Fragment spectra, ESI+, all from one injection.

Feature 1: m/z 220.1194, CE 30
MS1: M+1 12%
<220.1194, 100> precursor
<212.8186, 2>
<203.0817, 1>
<202.1084, 2> C10H12N5+ (loss of H2O)
<185.0824, 1>
<148.0618, 30> C6H6N5+ from *CNc1nc[nH]c2ncnc1-2
<136.0616, 1> C5H6N5+ protonated adenine
<55.0306, 1>
<55.0274, 1>
-> Likely Zeatin, CC(=CCNc1nc[nH]c2ncnc1-2)CO (C10H13N5O, [M+H]+). Observed at 5.7 min.
Structure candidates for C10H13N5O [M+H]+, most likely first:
Zeatin, CC(=CCNc1nc[nH]c2ncnc1-2)CO 0.86
3-ethyl-1-(7H-purin-6-yl)azetidin-3-ol, CCC1(O)CN(c2ncnc3nc[nH]c23)C1 0.05
not listed 0.09

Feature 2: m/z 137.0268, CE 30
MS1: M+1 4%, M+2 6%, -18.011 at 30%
<125.9074, 10>
<122.0726, 14>
<122.0365, 19>
<119.0161, 20> C4H7O2S+ (loss of H2O)
<109.1016, 13>
<101.8809, 11>
<94.9622, 9>
<73.0286, 81> C3H5O2+ (loss of CH4OS)
<65.0058, 41> CH5OS+ (loss of C3H4O2)
<55.0183, 100> C3H3O+ (loss of CH6O2S)
-> Likely 3-methylsulfinylpropanoic acid, C[S+]([O-])CCC(=O)O (C4H8O3S, [M+H]+). Likely class: Sulfoxides. Observed at 5.7 min.
Structure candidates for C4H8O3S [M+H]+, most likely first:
3-methylsulfinylpropanoic acid, C[S+]([O-])CCC(=O)O 0.71
not listed 0.29

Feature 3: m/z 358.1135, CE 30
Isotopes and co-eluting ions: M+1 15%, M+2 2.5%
<207.0654, 100> C11H11O4+
<175.0392, 36> C10H7O3+
<147.0441, 8> C9H7O2+
<119.0493, 5> C8H7O+
-> Tentatively Sinapoyl malate, COc1cc(C=CC(=O)OC(CC(=O)O)C(=O)O)cc(OC)c1O (C15H16O9, [M+NH4]+). Observed at 5.7 min.
Structure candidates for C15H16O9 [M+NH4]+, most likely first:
Sinapoyl malate, COc1cc(C=CC(=O)OC(CC(=O)O)C(=O)O)cc(OC)c1O 0.55
not listed 0.45

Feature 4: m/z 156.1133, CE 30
<156.1135, 17> precursor
<112.0758, 5> C6H10NO+ (loss of CH4N2)
<111.0917, 100> C6H11N2+ (loss of CH3NO)
<84.0809, 13> C5H10N+ (loss of C2H4N2O)
<83.0856, 4>
-> Likely formula C7H13N3O ([M+H]+, ion C7H14N3O+). Observed at 5.8 min.

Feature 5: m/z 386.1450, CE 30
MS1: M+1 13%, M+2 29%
<214.2192, 50>
<214.1941, 40>
<207.0658, 26> C11H11O4+
<190.0504, 17> C10H8NO3+
<162.0555, 100> C9H8NO2+
<50.9982, 12>
-> Ion formula probably C17H24NO9+. A better scan would help confirm this. Observed at 5.8 min.

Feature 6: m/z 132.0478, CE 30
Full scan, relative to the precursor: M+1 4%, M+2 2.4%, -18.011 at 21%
<132.0479, 100> precursor
<71.9904, 37> C2H2NS+ (loss of C3H8O)
<55.0546, 10> C4H7+ (loss of CH3NOS)
-> Likely formula C5H9NOS ([M+H]+, ion C5H10NOS+). Likely class: Isothiocyanates. Observed at 5.8 min.
Structure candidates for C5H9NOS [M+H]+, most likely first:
4-isothiocyanatobutan-1-ol, OCCCCN=C=S 0.12
3-isothiocyanato-2-methylpropan-1-ol, CC(CO)CN=C=S (in silico) 0.06
4-isothiocyanatobutan-2-ol, CC(O)CCN=C=S (in silico) 0.06
not listed 0.76

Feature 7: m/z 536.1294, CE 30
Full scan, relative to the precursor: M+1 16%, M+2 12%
<212.0230, 3>
<194.0121, 4>
<178.0348, 5>
<145.0499, 7> C6H9O4+
<132.0478, 100> C5H10NOS+
<130.0686, 22> C6H12NS+
<128.0530, 16> C6H10NS+
<127.0392, 7> C6H7O3+
<97.0284, 4> C5H5O2+
<87.0265, 9> C4H7S+
<85.0285, 15> C4H5O2+
<82.0651, 7> C5H8N+
<71.9901, 3>
<69.0335, 3>
-> Ion formula probably C18H34NO11S3+. Likely class: Organooxygen compounds. Observed at 5.8 min.

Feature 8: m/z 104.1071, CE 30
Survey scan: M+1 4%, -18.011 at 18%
<104.1071, 100> precursor
<62.9293, 15>
<60.0811, 28> C3H10N+ (loss of C2H4O)
<59.0733, 1>
<58.0654, 4> C3H8N+ (loss of C2H6O)
-> [M]+ of C5H14NO; probably Choline, C[N+](C)(C)CCO or a near isomer. Observed at 5.8 min.
Structure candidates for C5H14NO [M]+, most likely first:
Choline, C[N+](C)(C)CCO 0.46
not listed 0.54

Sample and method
Source: Arabidopsis thaliana
Mass spectrometer: Thermo Q Exactive HF hybrid Orbitrap
Material: plant tissue
Method: HILIC amide, positive mode
Data set: Arabidopsis Nit1 knockout metabolomics
Repository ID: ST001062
